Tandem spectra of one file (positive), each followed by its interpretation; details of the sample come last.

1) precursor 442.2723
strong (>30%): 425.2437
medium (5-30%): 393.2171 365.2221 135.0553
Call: Composition C25H36N3O4+; not identified further. A better scan would help confirm this. Retention 65.7 min.

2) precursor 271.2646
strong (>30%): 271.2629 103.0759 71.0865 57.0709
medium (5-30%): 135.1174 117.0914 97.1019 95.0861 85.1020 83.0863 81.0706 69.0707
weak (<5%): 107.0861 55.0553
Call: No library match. No confident formula. Fragments with one fitting formula: 117.0914 C6H13O2+, 103.0759 C5H11O2+, 97.1019 C7H13+, 85.1020 C6H13+, 83.0863 C6H11+, 69.0707 C5H9+. Retention 65.8 min.

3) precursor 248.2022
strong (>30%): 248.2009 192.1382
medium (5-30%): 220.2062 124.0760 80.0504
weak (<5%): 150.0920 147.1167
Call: Composition C16H26NO+; not identified further. Retention 65.7 min.

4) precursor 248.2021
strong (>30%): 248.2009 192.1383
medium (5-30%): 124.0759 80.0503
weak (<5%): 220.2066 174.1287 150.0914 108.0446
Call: Composition C16H26NO+; not identified further. A better scan would help confirm this. Retention 65.7 min.

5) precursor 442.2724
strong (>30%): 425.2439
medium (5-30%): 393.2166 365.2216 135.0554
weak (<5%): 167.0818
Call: Composition C25H36N3O4+; not identified further. Retention 65.9 min.

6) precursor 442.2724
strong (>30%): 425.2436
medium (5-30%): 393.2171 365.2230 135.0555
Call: Composition C25H36N3O4+; not identified further. A better scan would help confirm this. Retention 65.9 min.

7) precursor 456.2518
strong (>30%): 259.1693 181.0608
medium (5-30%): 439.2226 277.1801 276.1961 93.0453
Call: Composition C25H34N3O5+; not identified further. Retention 65.8 min.

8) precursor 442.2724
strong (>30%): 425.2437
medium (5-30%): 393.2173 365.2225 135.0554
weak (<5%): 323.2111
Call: Composition C25H36N3O4+; not identified further. A better scan would help confirm this. Retention 65.9 min.

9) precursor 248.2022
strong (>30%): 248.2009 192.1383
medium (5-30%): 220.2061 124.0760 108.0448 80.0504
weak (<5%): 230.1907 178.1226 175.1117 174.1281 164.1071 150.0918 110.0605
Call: Composition C16H26NO+; not identified further. Retention 65.9 min.

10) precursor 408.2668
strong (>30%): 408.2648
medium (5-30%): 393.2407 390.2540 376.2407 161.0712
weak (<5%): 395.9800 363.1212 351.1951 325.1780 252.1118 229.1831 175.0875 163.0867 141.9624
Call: Ion C25H34N3O2+, likely [M+H]+ of C25H33N3O2; structure open. Retention 65.8 min.
Assigned peaks: 408.2648 C25H34N3O2+ precursor; 376.2407 C24H30N3O+; 351.1951 C21H25N3O2+•; 175.0875 C10H11N2O+; 163.0867 C9H11N2O+; 161.0712 C9H9N2O+
Structure candidates for C25H33N3O2 [M+H]+, most likely first: 0.19 Premarineosin A, COC1=CC(c2ccc[nH]2)=NC12OC(C)CC1CCCCCCCc3ccc([nH]3)C12; 0.06 COC1=CC(c2ccc[nH]2)=NC1=Cc1ccc(CCCCCCCCCC(C)=O)[nH]1; 0.03 CCCCC1CCCCC(O)Cc2cc1c(C=C1N=C(c3ccc[nH]3)C=C1OC)[nH]2 (in silico); 0.72 something else

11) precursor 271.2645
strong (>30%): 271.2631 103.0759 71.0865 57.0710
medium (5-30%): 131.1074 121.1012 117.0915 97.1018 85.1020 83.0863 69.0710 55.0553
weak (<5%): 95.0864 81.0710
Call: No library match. No confident formula. Fragments with one fitting formula: 131.1074 C7H15O2+, 117.0915 C6H13O2+, 103.0759 C5H11O2+, 97.1018 C7H13+, 85.1020 C6H13+, 83.0863 C6H11+, 71.0865 C5H11+. Retention 65.9 min.

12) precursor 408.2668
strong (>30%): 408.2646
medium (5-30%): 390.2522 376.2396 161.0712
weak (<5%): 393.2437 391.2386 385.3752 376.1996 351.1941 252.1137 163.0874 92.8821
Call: Ion C25H34N3O2+, likely [M+H]+ of C25H33N3O2; structure open. Retention 65.9 min.
Assigned peaks: 408.2646 C25H34N3O2+ precursor; 393.2437 C24H31N3O2+•; 376.2396 C24H30N3O+; 252.1137 C15H14N3O+; 163.0874 C9H11N2O+; 161.0712 C9H9N2O+
Structure candidates for C25H33N3O2 [M+H]+, most likely first: 0.20 Premarineosin A, COC1=CC(c2ccc[nH]2)=NC12OC(C)CC1CCCCCCCc3ccc([nH]3)C12; 0.06 COC1=CC(c2ccc[nH]2)=NC1=Cc1ccc(CCCCCCCCCC(C)=O)[nH]1; 0.03 CCCCC1CCCCC(O)Cc2cc1c(C=C1N=C(c3ccc[nH]3)C=C1OC)[nH]2 (in silico); 0.71 something else

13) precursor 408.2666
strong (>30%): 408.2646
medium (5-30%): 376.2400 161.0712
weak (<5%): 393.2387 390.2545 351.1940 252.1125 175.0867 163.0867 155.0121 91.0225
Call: Ion C25H34N3O2+, likely [M+H]+ of C25H33N3O2; structure open. Retention 65.9 min.
Assigned peaks: 408.2646 C25H34N3O2+ precursor; 376.2400 C24H30N3O+; 175.0867 C10H11N2O+; 163.0867 C9H11N2O+; 161.0712 C9H9N2O+
Structure candidates for C25H33N3O2 [M+H]+, most likely first: 0.20 Premarineosin A, COC1=CC(c2ccc[nH]2)=NC12OC(C)CC1CCCCCCCc3ccc([nH]3)C12; 0.06 COC1=CC(c2ccc[nH]2)=NC1=Cc1ccc(CCCCCCCCCC(C)=O)[nH]1; 0.03 CCCCC1CCCCC(O)Cc2cc1c(C=C1N=C(c3ccc[nH]3)C=C1OC)[nH]2 (in silico); 0.71 something else

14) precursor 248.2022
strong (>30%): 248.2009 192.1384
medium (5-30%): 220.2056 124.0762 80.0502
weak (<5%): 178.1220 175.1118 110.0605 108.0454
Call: Composition C16H26NO+; not identified further. Retention 65.7 min.

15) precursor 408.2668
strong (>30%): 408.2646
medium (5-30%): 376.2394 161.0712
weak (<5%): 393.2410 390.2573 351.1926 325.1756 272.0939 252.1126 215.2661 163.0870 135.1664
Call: Ion C25H34N3O2+, likely [M+H]+ of C25H33N3O2; structure open. Retention 65.9 min.
Assigned peaks: 408.2646 C25H34N3O2+ precursor; 390.2573 C25H32N3O+; 376.2394 C24H30N3O+; 163.0870 C9H11N2O+; 161.0712 C9H9N2O+
Structure candidates for C25H33N3O2 [M+H]+, most likely first: 0.20 Premarineosin A, COC1=CC(c2ccc[nH]2)=NC12OC(C)CC1CCCCCCCc3ccc([nH]3)C12; 0.06 COC1=CC(c2ccc[nH]2)=NC1=Cc1ccc(CCCCCCCCCC(C)=O)[nH]1; 0.03 CCCCC1CCCCC(O)Cc2cc1c(C=C1N=C(c3ccc[nH]3)C=C1OC)[nH]2 (in silico); 0.71 something else

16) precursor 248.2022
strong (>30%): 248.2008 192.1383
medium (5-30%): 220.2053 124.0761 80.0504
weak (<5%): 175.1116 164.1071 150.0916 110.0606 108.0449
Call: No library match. No confident formula. Fragments with one fitting formula: 124.0761 C7H10NO+, 110.0606 C6H8NO+, 108.0449 C6H6NO+, 80.0504 C5H6N+. Retention 65.8 min.

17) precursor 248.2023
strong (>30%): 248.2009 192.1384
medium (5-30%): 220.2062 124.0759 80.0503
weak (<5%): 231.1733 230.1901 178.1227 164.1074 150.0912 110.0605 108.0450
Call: Composition C16H26NO+; not identified further. Retention 65.9 min.

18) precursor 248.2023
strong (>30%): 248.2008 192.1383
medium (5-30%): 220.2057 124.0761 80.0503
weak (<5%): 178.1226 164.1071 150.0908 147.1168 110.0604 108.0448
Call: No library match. No confident formula. Fragments with one fitting formula: 124.0761 C7H10NO+, 110.0604 C6H8NO+, 108.0448 C6H6NO+, 80.0503 C5H6N+. Retention 66.0 min.

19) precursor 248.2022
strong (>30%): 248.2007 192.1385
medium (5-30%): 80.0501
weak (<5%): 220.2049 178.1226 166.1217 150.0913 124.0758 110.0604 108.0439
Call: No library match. No confident formula. Precursor loses C4H8 to 192.1385. Fragments with one fitting formula: 110.0604 C6H8NO+, 80.0501 C5H6N+. Retention 65.7 min.

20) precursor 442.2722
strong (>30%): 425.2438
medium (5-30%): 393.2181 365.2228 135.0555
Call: Composition C25H36N3O4+; not identified further. Retention 65.9 min.

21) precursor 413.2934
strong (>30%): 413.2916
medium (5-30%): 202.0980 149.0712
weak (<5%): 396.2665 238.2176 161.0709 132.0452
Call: Tentative composition C24H37N4O2+. Retention 65.7 min.
Assigned peaks: 413.2916 C24H37N4O2+ precursor; 396.2665 C24H34N3O2+; 238.2176 C15H28NO+; 202.0980 C11H12N3O+; 149.0712 C8H9N2O+; 132.0452 C8H6NO+

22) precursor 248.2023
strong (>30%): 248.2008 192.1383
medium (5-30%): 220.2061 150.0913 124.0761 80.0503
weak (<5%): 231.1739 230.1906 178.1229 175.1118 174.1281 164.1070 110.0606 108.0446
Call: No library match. No confident formula. Fragments with one fitting formula: 124.0761 C7H10NO+, 110.0606 C6H8NO+, 108.0446 C6H6NO+, 80.0503 C5H6N+. Retention 65.9 min.

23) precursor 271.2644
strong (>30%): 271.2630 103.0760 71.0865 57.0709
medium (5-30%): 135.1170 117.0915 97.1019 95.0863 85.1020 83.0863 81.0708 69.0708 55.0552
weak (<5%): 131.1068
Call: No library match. No confident formula. Fragments with one fitting formula: 117.0915 C6H13O2+, 103.0760 C5H11O2+, 97.1019 C7H13+, 85.1020 C6H13+, 83.0863 C6H11+, 69.0708 C5H9+. Retention 65.9 min.

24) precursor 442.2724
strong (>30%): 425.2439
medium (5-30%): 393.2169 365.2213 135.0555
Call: Composition C25H36N3O4+; not identified further. Retention 65.8 min.

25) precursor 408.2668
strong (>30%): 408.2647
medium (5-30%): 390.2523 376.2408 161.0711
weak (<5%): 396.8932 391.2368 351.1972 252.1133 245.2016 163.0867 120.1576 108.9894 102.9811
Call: Ion C25H34N3O2+, likely [M+H]+ of C25H33N3O2; structure open. Retention 65.8 min.
Assigned peaks: 408.2647 C25H34N3O2+ precursor; 376.2408 C24H30N3O+; 351.1972 C21H25N3O2+•; 163.0867 C9H11N2O+; 161.0711 C9H9N2O+
Structure candidates for C25H33N3O2 [M+H]+, most likely first: 0.19 Premarineosin A, COC1=CC(c2ccc[nH]2)=NC12OC(C)CC1CCCCCCCc3ccc([nH]3)C12; 0.06 COC1=CC(c2ccc[nH]2)=NC1=Cc1ccc(CCCCCCCCCC(C)=O)[nH]1; 0.03 CCCCC1CCCCC(O)Cc2cc1c(C=C1N=C(c3ccc[nH]3)C=C1OC)[nH]2 (in silico); 0.72 something else

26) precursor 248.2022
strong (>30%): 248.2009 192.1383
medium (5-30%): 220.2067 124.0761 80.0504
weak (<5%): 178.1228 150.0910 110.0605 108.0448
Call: Composition C16H26NO+; not identified further. Retention 65.8 min.

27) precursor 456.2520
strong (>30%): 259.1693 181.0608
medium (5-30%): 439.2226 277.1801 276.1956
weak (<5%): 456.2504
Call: Composition C25H34N3O5+; not identified further. Retention 65.8 min.

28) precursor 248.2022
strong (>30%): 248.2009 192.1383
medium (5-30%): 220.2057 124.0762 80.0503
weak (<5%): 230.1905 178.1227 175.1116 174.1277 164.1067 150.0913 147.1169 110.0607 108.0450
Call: Composition C16H26NO+; not identified further. A better scan would help confirm this. Retention 65.8 min.

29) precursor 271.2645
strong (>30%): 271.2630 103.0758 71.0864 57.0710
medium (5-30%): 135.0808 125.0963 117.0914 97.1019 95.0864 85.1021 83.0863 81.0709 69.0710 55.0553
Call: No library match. No confident formula. Fragments with one fitting formula: 117.0914 C6H13O2+, 103.0758 C5H11O2+, 97.1019 C7H13+, 85.1021 C6H13+, 83.0863 C6H11+, 71.0864 C5H11+. Retention 65.7 min.

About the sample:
Organism: Streptomyces coelicolor
Mass spectrometer: Diones UltiMate 3000
Preparation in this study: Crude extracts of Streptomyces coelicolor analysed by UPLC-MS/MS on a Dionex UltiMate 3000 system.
Dataset: Streptomyces data August 2019
Repository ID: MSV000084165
